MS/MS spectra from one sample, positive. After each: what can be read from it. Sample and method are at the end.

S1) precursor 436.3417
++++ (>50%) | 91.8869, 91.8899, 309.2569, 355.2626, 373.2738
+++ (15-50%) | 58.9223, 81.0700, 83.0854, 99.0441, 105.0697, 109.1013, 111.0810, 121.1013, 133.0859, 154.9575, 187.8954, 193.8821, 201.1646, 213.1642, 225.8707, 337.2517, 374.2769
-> Ion formula probably C26H46NO4+. Estimated probability 0.79. Observed at 4.5 min.
Peaks: 81.0700: C6H9+ | 83.0854: C6H11+ | 99.0441: C5H7O2+ | 105.0697: C8H9+ | 109.1013: C8H13+ | 111.0810: C7H11O+ | 121.1013: C9H13+ | 201.1646: C15H21+ | 213.1642: C16H21+ | 309.2569: C23H33+ | 337.2517: C24H33O+ (loss of C2H13NO3) | 355.2626: C24H35O2+ (loss of C2H11NO2) | 373.2738: C24H37O3+ (loss of C2H9NO)

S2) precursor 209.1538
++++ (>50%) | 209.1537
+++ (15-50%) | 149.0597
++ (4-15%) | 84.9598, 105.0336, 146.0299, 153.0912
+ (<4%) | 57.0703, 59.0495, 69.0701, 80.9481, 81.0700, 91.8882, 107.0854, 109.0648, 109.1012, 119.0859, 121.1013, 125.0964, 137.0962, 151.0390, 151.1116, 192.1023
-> Likely formula C13H20O2 ([M+H]+, ion C13H21O2+). Estimated probability 0.71. Observed at 4.7 min.
Peaks: 57.0703: C4H9+ | 59.0495: C3H7O+ | 69.0701: C5H9+ | 81.0700: C6H9+ | 105.0336: C7H5O+ | 107.0854: C8H11+ | 109.0648: C7H9O+ | 109.1012: C8H13+ | 119.0859: C9H11+ (loss of C4H10O2) | 121.1013: C9H13+ (loss of C4H8O2) | 125.0964: C8H13O+ (loss of C5H8O) | 137.0962: C9H13O+ (loss of C4H8O) | 151.1116: C10H15O+ (loss of C3H6O) | 153.0912: C9H13O2+ (loss of C4H8) | 209.1537: C13H21O2+ (precursor)

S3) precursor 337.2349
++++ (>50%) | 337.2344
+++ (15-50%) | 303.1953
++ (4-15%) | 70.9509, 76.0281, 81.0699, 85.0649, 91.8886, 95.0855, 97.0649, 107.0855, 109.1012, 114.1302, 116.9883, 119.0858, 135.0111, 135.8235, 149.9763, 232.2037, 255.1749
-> The ion is C18H34NaO4+. Another ion of the same compound would help confirm this. Observed at 4.5 min.

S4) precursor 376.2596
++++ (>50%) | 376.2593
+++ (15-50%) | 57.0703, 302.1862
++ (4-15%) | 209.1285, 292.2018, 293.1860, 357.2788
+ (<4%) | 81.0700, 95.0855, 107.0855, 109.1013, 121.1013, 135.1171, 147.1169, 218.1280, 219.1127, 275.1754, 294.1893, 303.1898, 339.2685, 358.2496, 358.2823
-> Ion formula probably C21H34N3O3+. Estimated probability 0.85. Observed at 4.6 min.
Peaks: 57.0703: C4H9+ | 81.0700: C6H9+ | 95.0855: C7H11+ | 107.0855: C8H11+ | 109.1013: C8H13+ | 121.1013: C9H13+ | 135.1171: C10H15+ | 147.1169: C11H15+ | 209.1285: C11H17N2O2+ | 218.1280: C12H16N3O+ | 219.1127: C12H15N2O2+ | 275.1754: C16H23N2O2+ | 292.2018: C16H26N3O2+ (loss of C5H8O) | 293.1860: C16H25N2O3+ (loss of C5H9N) | 302.1862: C17H24N3O2+ (loss of C4H10O) | 358.2496: C21H32N3O2+ (loss of H2O) | 376.2593: C21H34N3O3+ (precursor)

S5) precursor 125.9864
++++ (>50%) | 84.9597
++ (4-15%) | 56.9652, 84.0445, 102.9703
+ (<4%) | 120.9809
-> Likely calcium adduct ion: CaC3H4NO2+. Estimated probability 0.65. Observed at 4.9 min.

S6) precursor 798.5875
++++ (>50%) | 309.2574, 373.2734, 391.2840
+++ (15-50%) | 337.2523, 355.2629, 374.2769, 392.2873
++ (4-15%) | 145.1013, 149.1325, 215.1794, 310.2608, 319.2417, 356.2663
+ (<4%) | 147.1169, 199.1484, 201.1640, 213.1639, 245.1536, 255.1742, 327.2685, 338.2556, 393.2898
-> [2M+NH4]+ of C24H38O4; best candidate, uncertain: 12-Ketolithocholic acid, CC(CCC(=O)O)C1CCC2C3CCC4CC(O)CCC4(C)C3CC(=O)C12C. Another ion of the same compound would help confirm this. Estimated probability 0.58. Observed at 4.7 min.
Peaks: 145.1013: C11H13+ | 149.1325: C11H17+ | 215.1794: C16H23+ | 309.2574: C23H33+ | 319.2417: C24H31+ | 337.2523: C24H33O+ | 355.2629: C24H35O2+ | 373.2734: C24H37O3+ | 391.2840: C24H39O4+

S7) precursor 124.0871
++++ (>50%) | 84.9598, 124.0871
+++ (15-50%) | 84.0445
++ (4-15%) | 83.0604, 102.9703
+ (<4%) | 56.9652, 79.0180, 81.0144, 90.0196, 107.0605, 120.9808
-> Ion formula probably C6H10N3+. This spectrum alone may not be enough to confirm it. Observed at 4.8 min.

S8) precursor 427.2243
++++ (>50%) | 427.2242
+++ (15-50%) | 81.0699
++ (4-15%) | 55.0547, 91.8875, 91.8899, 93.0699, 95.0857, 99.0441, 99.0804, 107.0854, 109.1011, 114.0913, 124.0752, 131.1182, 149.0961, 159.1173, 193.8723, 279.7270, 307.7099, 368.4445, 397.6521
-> Likely formula C24H36O4 ([M+K]+, ion C24H36KO4+). Another ion of the same compound would help confirm this. Estimated probability 0.80. Observed at 4.8 min.
Peaks: 55.0547: C4H7+ | 81.0699: C6H9+ | 93.0699: C7H9+ | 95.0857: C7H11+ | 99.0441: C5H7O2+ | 99.0804: C6H11O+ | 107.0854: C8H11+ | 109.1011: C8H13+ | 149.0961: C10H13O+ | 159.1173: C12H15+ | 427.2242: C24H36KO4+ (precursor)

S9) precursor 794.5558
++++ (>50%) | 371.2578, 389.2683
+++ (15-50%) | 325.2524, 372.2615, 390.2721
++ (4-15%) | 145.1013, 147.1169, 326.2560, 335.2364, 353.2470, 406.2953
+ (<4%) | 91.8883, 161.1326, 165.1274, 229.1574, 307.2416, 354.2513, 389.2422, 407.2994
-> [2M+NH4]+ of C24H36O4; best candidate, uncertain: 3,12-Diketocholanic acid, CC(CCC(=O)O)C1CCC2C3CCC4CC(=O)CCC4(C)C3CC(=O)C12C. Class: Steroids and steroid derivatives. Another ion of the same compound would help confirm this. Estimated probability 0.51. Observed at 4.8 min.
Peaks: 145.1013: C11H13+ | 147.1169: C11H15+ | 325.2524: C23H33O+ | 335.2364: C24H31O+ | 353.2470: C24H33O2+ | 371.2578: C24H35O3+ | 389.2683: C24H37O4+ | 406.2953: C24H40NO4+

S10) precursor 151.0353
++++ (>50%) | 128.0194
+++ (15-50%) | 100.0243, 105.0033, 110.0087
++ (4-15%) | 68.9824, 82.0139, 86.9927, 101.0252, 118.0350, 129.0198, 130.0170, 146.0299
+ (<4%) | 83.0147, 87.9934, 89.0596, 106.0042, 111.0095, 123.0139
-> Likely magnesium adduct ion: MgC5H7N2O2+. Estimated probability 0.79. Observed at 4.5 min.

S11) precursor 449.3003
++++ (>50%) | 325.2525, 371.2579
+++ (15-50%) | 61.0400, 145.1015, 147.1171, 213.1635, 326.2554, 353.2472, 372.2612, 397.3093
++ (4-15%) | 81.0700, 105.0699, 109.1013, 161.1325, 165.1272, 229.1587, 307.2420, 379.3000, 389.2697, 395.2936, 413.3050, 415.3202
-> Tentative formulas, best first: C25H41N2O5+, score 0.50. Small ions: 161.1325 C12H17+, 147.1171 C11H15+, 145.1015 C11H13+, 109.1013 C8H13+, 105.0699 C8H9+, 81.0700 C6H9+. Observed at 4.8 min.

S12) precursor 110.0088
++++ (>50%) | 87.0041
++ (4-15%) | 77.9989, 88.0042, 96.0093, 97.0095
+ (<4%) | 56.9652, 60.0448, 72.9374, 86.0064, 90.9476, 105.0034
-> Likely magnesium adduct ion: MgC3H4NO2+. Estimated probability 0.94. Observed at 4.9 min.

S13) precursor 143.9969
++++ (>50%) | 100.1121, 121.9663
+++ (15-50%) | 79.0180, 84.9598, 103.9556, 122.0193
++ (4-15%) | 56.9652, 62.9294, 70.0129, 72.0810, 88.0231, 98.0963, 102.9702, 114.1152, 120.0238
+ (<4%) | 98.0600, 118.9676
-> Small ions: 79.0180 C5H3O+. Observed at 4.6 min.

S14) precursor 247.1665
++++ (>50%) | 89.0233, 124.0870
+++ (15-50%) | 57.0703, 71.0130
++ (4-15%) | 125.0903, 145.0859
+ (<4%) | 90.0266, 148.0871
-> The ion is C14H24NaO2+. Another ion of the same compound would help confirm this. Observed at 4.5 min.

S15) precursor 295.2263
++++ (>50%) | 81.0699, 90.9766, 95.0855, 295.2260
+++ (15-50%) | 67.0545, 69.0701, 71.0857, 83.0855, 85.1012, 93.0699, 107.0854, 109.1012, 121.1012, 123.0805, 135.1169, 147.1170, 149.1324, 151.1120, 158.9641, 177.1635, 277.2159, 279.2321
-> Likely formula C18H30O3 ([M+H]+, ion C18H31O3+). Estimated probability 0.83. Observed at 4.5 min.
Peaks: 67.0545: C5H7+ | 69.0701: C5H9+ | 71.0857: C5H11+ | 81.0699: C6H9+ | 83.0855: C6H11+ | 85.1012: C6H13+ | 93.0699: C7H9+ | 95.0855: C7H11+ | 107.0854: C8H11+ | 109.1012: C8H13+ | 121.1012: C9H13+ | 123.0805: C8H11O+ | 135.1169: C10H15+ | 147.1170: C11H15+ | 149.1324: C11H17+ | 151.1120: C10H15O+ | 177.1635: C13H21+ | 277.2159: C18H29O2+ (loss of H2O) | 295.2260: C18H31O3+ (precursor)

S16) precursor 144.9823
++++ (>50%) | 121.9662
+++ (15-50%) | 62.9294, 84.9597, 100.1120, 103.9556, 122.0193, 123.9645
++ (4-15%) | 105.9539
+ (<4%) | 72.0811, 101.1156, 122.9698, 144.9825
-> Reads as inorganic or metal-containing ion. A better scan would help confirm this. Estimated probability 0.78. Observed at 4.9 min.

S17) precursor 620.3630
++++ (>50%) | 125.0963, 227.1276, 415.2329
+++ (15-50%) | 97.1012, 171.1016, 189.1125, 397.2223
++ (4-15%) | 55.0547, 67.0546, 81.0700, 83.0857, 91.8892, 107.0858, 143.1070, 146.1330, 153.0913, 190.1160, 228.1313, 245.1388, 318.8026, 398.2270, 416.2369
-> Ion formula probably C30H54NO12+. Observed at 4.8 min.
Peaks: 55.0547: C4H7+ | 67.0546: C5H7+ | 81.0700: C6H9+ | 83.0857: C6H11+ | 97.1012: C7H13+ | 107.0858: C8H11+ | 125.0963: C8H13O+ | 143.1070: C8H15O2+ | 153.0913: C9H13O2+ | 171.1016: C9H15O3+ | 189.1125: C9H17O4+ | 227.1276: C12H19O4+ | 245.1388: C12H21O5+ | 397.2223: C21H33O7+ | 415.2329: C21H35O8+

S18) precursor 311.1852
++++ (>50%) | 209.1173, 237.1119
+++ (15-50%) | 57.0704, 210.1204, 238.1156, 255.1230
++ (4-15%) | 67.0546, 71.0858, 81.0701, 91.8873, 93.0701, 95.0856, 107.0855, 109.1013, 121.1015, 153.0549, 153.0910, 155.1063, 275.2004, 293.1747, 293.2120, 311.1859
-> Likely formula C17H26O5 ([M+H]+, ion C17H27O5+). Estimated probability 0.86. Observed at 4.5 min.
Peaks: 57.0704: C4H9+ | 67.0546: C5H7+ | 71.0858: C5H11+ | 81.0701: C6H9+ | 93.0701: C7H9+ | 95.0856: C7H11+ | 107.0855: C8H11+ | 109.1013: C8H13+ | 121.1015: C9H13+ | 153.0549: C8H9O3+ | 153.0910: C9H13O2+ | 155.1063: C9H15O2+ | 209.1173: C12H17O3+ | 237.1119: C13H17O4+ (loss of C4H10O) | 255.1230: C13H19O5+ (loss of C4H8) | 293.1747: C17H25O4+ (loss of H2O) | 311.1859: C17H27O5+ (precursor)

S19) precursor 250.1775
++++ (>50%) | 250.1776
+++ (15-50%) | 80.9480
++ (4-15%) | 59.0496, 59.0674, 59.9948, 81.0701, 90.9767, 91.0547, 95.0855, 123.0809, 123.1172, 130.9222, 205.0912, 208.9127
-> The ion is C13H25NNaO2+. Another ion of the same compound would help confirm this. Observed at 4.9 min.

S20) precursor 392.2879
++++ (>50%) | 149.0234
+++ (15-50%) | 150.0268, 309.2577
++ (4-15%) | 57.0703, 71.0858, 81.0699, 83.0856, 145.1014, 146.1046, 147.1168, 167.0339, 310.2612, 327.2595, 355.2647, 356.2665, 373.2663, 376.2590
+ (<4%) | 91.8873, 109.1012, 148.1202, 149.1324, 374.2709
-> [M+H]+ of C24H38O4; best candidate, uncertain: Apocholic acid, CC(CCC(=O)O)C1CCC2=C3CCC4CC(O)CCC4(C)C3CC(O)C21C. The selected precursor is its M+1 isotope peak. Estimated probability 0.51. Observed at 4.8 min.

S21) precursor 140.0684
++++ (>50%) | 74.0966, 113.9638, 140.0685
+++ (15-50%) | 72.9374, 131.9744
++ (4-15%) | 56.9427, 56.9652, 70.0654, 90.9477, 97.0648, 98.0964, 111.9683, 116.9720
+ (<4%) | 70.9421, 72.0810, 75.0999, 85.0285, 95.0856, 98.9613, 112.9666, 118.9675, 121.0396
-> Small ions: 70.0654 C4H8N+. Observed at 4.9 min.

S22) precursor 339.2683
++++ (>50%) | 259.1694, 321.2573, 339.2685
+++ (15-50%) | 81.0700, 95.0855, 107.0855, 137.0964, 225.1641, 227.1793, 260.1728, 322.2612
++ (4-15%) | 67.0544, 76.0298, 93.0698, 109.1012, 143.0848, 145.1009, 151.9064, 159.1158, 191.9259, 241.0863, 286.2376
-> Ion formula probably C24H35O+. Estimated probability 0.81. Observed at 5.0 min.
Peaks: 67.0544: C5H7+ | 76.0298: C6H4+• | 81.0700: C6H9+ | 93.0698: C7H9+ | 95.0855: C7H11+ | 107.0855: C8H11+ | 109.1012: C8H13+ | 137.0964: C9H13O+ | 143.0848: C11H11+ | 145.1009: C11H13+ | 225.1641: C17H21+ | 227.1793: C17H23+ | 321.2573: C24H33+ (loss of H2O) | 339.2685: C24H35O+ (precursor)

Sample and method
Source: Homo sapiens
MS platform: Q Exactive
Run details: method: positive mode, Q Exactive; material: stool; clinical group: schizophrenia
Data set: Schizophrenia and aging study
Tags: Metabolomics, Stool, LC/MS
Accession: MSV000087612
